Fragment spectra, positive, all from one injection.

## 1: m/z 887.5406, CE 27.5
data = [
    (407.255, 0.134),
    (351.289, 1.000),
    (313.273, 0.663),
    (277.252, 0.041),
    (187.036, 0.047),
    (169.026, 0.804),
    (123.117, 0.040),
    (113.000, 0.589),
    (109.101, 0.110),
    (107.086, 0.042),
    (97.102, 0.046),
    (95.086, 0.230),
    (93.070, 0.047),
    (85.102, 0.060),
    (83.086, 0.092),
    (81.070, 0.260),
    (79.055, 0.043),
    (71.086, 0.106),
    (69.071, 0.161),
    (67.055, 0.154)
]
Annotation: Low-mass fragments fit 109.101 C8H13+, 95.086 C7H11+, 85.102 C6H13+, 83.086 C6H11+, 81.070 C6H9+.

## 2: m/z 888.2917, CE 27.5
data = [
    (325.092, 0.156, "C15H17O8+"),
    (287.111, 0.035),
    (286.107, 1.000, "C16H16NO4+"),
    (268.097, 0.285, "C16H14NO3+"),
    (250.086, 0.092, "C16H12NO2+"),
    (240.102, 0.056, "C15H14NO2+"),
    (237.078, 0.038),
    (222.091, 0.041, "C15H12NO+"),
    (176.071, 0.046, "C10H10NO2+"),
    (163.039, 0.712, "C9H7O3+"),
    (146.060, 0.057),
    (145.028, 0.075, "C9H5O2+"),
    (135.044, 0.086, "C8H7O2+"),
    (123.044, 0.045, "C7H7O2+"),
    (117.034, 0.039),
    (97.029, 0.080, "C5H5O2+"),
    (85.029, 0.114, "C4H5O2+"),
    (83.050, 0.043, "C5H7O+"),
    (73.029, 0.108, "C3H5O2+"),
    (71.050, 0.057, "C4H7O+"),
    (69.034, 0.051, "C4H5O+")
]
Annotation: Best ion formula, uncertain: C42H50NO20+.

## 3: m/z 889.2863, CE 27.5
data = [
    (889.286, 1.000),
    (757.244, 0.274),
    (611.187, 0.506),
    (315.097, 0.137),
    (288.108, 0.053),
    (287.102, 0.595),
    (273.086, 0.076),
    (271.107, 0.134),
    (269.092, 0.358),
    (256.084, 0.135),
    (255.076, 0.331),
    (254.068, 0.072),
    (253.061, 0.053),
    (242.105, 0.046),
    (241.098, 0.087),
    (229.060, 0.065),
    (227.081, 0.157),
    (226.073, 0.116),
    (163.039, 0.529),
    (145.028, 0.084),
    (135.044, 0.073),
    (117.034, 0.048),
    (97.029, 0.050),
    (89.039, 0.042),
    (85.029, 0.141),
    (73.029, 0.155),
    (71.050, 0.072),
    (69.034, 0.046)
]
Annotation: Neutral losses: C5H8O4 to 757.244. Low-mass fragments fit 97.029 C5H5O2+, 89.039 C7H5+, 85.029 C4H5O2+.

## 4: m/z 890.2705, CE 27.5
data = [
    (612.170, 0.105, "C30H30NO13+"),
    (325.091, 0.101, "C15H17O8+"),
    (288.086, 1.000, "C15H14NO5+"),
    (270.076, 0.045, "C15H12NO4+"),
    (260.091, 0.075, "C14H14NO4+"),
    (228.065, 0.058, "C13H10NO3+"),
    (163.039, 0.447, "C9H7O3+"),
    (145.028, 0.055, "C9H5O2+"),
    (135.044, 0.063, "C8H7O2+"),
    (97.029, 0.055, "C5H5O2+"),
    (85.029, 0.080, "C4H5O2+"),
    (73.029, 0.075, "C3H5O2+"),
    (71.050, 0.039),
    (69.034, 0.032)
]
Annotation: Best ion formula, uncertain: C41H48NO21+.

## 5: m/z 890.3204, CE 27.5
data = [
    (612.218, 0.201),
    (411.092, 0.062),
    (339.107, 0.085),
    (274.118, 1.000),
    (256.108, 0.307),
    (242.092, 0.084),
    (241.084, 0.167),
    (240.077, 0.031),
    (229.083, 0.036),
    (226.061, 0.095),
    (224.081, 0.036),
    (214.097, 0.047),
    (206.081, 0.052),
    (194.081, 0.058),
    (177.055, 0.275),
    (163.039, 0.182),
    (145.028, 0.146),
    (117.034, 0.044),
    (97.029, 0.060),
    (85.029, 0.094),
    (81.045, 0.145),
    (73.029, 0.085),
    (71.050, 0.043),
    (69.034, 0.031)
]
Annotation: Low-mass fragments fit 97.029 C5H5O2+, 85.029 C4H5O2+, 81.045 C4H5N2+.

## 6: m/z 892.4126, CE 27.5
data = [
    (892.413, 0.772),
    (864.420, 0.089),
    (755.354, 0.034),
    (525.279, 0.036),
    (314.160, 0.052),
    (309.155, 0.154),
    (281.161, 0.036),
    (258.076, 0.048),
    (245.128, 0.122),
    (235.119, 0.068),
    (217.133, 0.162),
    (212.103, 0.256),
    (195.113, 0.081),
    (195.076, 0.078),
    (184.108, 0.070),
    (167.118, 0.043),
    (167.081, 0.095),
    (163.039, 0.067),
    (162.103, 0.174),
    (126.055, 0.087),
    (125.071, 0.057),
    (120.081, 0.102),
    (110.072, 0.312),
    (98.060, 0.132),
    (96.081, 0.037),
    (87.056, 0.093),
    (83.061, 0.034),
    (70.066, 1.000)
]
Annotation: Low-mass fragments fit 167.081 C8H11N2O2+, 162.103 C9H12N3+, 126.055 C6H8NO2+, 125.071 C6H9N2O+, 120.081 C8H10N+, 110.072 C5H8N3+, 98.060 C5H8NO+, 87.056 C3H7N2O+. Commonly read as 110.072 (histidine immonium), though other structures fit.

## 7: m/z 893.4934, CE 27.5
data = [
    (336.261, 0.043),
    (335.258, 1.000, "C21H35O3+"),
    (261.221, 0.060, "C18H29O+"),
    (187.037, 0.035),
    (169.026, 0.113, "C4H10O5P+"),
    (135.117, 0.046, "C10H15+"),
    (133.101, 0.033),
    (121.101, 0.070, "C9H13+"),
    (119.086, 0.043, "C9H11+"),
    (113.000, 0.298, "CH6O4P+"),
    (109.102, 0.083, "C8H13+"),
    (107.086, 0.089, "C8H11+"),
    (105.070, 0.057, "C8H9+"),
    (95.086, 0.232, "C7H11+"),
    (93.070, 0.201, "C7H9+"),
    (91.055, 0.085, "C7H7+"),
    (81.071, 0.278, "C6H9+"),
    (79.055, 0.163, "C6H7+"),
    (69.071, 0.064, "C5H9+"),
    (67.055, 0.310, "C5H7+")
]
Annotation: Best ion formula, uncertain: C44H79O14P2+.
Structure candidates for C22H39O7P [2M+H]+, most likely first: 10% CCC=CCC=CCC=CCCCCCCCC(=O)OCC(O)COP(=O)(O)OC (in silico) | 5% CCC=CCC=CCC=CCCCCCCCC(=O)OC(CO)COP(=O)(O)OC (in silico) | 85% other

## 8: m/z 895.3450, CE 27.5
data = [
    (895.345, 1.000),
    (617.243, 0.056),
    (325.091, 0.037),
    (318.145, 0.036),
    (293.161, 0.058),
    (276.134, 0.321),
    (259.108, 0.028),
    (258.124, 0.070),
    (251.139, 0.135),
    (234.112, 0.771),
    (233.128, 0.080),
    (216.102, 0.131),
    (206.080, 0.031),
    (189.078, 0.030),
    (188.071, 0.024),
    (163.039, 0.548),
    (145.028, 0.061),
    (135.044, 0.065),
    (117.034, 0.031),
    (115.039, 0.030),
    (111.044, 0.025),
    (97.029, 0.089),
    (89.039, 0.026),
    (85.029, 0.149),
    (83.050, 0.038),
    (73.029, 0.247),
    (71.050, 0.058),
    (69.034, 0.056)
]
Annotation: Low-mass fragments fit 97.029 C5H5O2+, 85.029 C4H5O2+.

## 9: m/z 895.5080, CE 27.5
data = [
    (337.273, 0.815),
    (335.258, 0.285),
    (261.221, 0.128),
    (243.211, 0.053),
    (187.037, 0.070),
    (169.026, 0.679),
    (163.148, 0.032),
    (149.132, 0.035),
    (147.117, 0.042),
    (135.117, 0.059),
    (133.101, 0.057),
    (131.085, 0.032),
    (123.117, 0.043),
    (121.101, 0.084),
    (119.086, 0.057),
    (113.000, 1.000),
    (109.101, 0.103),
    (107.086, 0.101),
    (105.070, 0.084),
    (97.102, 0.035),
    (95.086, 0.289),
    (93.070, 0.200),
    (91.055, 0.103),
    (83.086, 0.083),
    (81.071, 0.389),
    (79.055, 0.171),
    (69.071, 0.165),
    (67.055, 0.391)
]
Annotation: Low-mass fragments fit 135.117 C10H15+, 133.101 C10H13+, 121.101 C9H13+, 119.086 C9H11+, 109.101 C8H13+, 107.086 C8H11+, 105.070 C8H9+, 95.086 C7H11+, 93.070 C7H9+, 91.055 C7H7+, 83.086 C6H11+, 81.071 C6H9+, 79.055 C6H7+.

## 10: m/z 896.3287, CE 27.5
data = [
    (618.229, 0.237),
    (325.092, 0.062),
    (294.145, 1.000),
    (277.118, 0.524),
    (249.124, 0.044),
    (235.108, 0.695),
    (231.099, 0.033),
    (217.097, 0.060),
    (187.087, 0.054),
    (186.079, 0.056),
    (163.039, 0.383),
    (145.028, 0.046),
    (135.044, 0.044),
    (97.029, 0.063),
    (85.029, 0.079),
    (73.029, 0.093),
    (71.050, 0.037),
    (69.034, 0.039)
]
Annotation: Low-mass fragments fit 97.029 C5H5O2+, 85.029 C4H5O2+.

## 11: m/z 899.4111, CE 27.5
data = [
    (899.406, 0.046, "precursor"),
    (881.393, 0.055),
    (871.419, 0.045, "C45H59N8O8S+ (CO lost)"),
    (752.344, 0.094),
    (734.331, 0.074),
    (506.240, 0.060),
    (477.216, 0.066),
    (459.206, 0.097),
    (376.169, 0.132),
    (306.144, 0.042),
    (276.134, 0.046, "C14H18N3O3+"),
    (249.123, 0.068),
    (231.113, 0.070, "C13H15N2O2+"),
    (229.100, 0.187),
    (221.128, 0.141, "C12H17N2O2+"),
    (205.097, 0.102),
    (203.118, 0.046, "C12H15N2O+"),
    (201.106, 0.307),
    (177.102, 0.055, "C10H13N2O+"),
    (176.107, 0.069, "C11H14NO+"),
    (172.112, 0.070, "C12H14N+"),
    (158.096, 0.054, "C11H12N+"),
    (153.102, 0.497, "C8H13N2O+"),
    (146.096, 0.050, "C10H12N+"),
    (132.081, 0.049, "C9H10N+"),
    (120.081, 0.780, "C8H10N+"),
    (104.053, 0.107, "C4H10NS+"),
    (70.066, 1.000, "C4H8N+")
]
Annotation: Best ion formula, uncertain: C46H59N8O9S+.

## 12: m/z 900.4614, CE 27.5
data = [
    (900.459, 0.187, "precursor"),
    (882.448, 0.045),
    (872.465, 0.097, "C45H62N9O9+ (CO lost)"),
    (714.380, 0.142),
    (615.311, 0.053),
    (544.276, 0.064),
    (526.267, 0.049),
    (443.229, 0.064),
    (296.161, 0.094, "C14H22N3O4+"),
    (278.149, 0.049),
    (231.113, 0.052, "C13H15N2O2+"),
    (221.129, 0.086, "C12H17N2O2+"),
    (211.123, 0.071, "C14H15N2+"),
    (199.108, 0.094, "C9H15N2O3+"),
    (195.113, 0.069, "C10H15N2O2+"),
    (181.097, 0.121, "C9H13N2O2+"),
    (171.113, 0.110, "C8H15N2O2+"),
    (170.060, 0.045, "C11H8NO+"),
    (159.092, 0.195, "C10H11N2+"),
    (130.065, 0.124, "C9H8N+"),
    (126.092, 0.043, "C7H12NO+"),
    (126.055, 0.099, "C6H8NO2+"),
    (124.112, 0.060, "C8H14N+"),
    (120.081, 0.193, "C8H10N+"),
    (98.060, 0.148, "C5H8NO+"),
    (96.081, 0.077, "C6H10N+"),
    (74.061, 0.087, "C3H8NO+"),
    (70.066, 1.000, "C4H8N+")
]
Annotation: Best ion formula, uncertain: C46H62N9O10+.

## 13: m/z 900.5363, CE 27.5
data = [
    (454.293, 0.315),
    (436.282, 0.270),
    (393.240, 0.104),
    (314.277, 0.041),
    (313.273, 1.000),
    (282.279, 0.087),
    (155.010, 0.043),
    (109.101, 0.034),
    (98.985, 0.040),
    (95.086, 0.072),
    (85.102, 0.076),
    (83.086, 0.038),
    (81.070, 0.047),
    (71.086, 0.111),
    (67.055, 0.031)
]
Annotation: Low-mass fragments fit 95.086 C7H11+, 85.102 C6H13+.

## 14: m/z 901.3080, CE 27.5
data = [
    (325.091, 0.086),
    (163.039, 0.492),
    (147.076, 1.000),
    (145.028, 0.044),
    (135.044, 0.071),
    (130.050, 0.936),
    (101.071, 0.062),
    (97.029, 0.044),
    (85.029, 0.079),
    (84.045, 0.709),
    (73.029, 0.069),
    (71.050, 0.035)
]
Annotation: Low-mass fragments fit 147.076 C5H11N2O3+, 130.050 C5H8NO3+, 101.071 C4H9N2O+, 85.029 C4H5O2+, 84.045 C4H6NO+. Commonly read as 84.045 (glutamate or glutamine fragment), though other structures fit.

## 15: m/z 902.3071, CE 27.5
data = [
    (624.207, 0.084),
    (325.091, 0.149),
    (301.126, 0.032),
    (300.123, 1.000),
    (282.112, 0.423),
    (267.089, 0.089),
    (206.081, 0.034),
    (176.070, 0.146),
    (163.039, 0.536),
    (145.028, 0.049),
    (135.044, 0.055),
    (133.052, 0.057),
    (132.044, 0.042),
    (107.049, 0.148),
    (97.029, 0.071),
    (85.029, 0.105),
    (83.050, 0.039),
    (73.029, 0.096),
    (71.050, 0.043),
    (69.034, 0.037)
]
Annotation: Low-mass fragments fit 107.049 C7H7O+, 97.029 C5H5O2+, 85.029 C4H5O2+, 73.029 C3H5O2+.

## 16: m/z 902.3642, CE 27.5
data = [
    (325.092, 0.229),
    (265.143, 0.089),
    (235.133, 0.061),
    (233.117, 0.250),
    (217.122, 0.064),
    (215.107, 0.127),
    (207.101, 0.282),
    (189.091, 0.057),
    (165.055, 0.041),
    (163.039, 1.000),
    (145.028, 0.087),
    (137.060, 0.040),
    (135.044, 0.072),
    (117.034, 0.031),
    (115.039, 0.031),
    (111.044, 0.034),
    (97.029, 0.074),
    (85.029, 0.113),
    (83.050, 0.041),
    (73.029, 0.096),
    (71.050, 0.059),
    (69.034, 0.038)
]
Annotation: Low-mass fragments fit 97.029 C5H5O2+, 85.029 C4H5O2+.

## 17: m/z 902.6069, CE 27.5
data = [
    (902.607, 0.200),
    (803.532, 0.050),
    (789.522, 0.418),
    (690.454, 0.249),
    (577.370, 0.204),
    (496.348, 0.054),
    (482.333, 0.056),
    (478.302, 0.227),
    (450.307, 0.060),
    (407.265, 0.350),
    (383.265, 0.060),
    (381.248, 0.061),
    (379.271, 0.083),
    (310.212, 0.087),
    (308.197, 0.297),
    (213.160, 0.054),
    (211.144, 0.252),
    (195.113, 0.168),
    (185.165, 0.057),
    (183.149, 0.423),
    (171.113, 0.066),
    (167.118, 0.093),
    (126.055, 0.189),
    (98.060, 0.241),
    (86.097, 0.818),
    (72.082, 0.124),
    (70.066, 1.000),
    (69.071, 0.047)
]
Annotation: Low-mass fragments fit 167.118 C9H15N2O+, 126.055 C6H8NO2+, 98.060 C5H8NO+, 86.097 C5H12N+. Commonly read as 86.097 (leucine or isoleucine immonium), though other structures fit.

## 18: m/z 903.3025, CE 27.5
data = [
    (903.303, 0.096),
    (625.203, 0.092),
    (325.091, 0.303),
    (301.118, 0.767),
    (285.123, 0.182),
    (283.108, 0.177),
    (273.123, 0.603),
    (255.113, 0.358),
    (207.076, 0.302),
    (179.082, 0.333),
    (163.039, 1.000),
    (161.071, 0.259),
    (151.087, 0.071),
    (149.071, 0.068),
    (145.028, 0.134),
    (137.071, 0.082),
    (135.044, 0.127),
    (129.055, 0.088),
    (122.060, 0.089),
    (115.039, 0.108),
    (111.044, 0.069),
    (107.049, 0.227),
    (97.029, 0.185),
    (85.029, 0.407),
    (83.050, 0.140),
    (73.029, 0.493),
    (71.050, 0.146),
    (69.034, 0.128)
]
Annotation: Low-mass fragments fit 151.087 C8H11N2O+, 137.071 C7H9N2O+, 129.055 C6H9O3+, 122.060 C7H8NO+, 115.039 C5H7O3+, 111.044 C6H7O2+, 107.049 C7H7O+, 97.029 C5H5O2+, 85.029 C4H5O2+, 83.050 C5H7O+.

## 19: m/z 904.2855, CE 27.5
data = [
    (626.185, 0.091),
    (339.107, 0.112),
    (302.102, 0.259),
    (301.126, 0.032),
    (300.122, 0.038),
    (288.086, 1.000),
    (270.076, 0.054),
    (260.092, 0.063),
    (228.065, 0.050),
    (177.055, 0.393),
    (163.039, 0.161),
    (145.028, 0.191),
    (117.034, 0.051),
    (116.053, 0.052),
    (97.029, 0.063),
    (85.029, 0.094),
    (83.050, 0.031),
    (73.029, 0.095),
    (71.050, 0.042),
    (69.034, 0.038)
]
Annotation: Low-mass fragments fit 97.029 C5H5O2+, 85.029 C4H5O2+.

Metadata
Study organism: Leonurus japonicus
Mass spectrometer: Q Exactive
Study: Reference metabolome of Leonurus japonicus, several tissues, redundant spectra removed
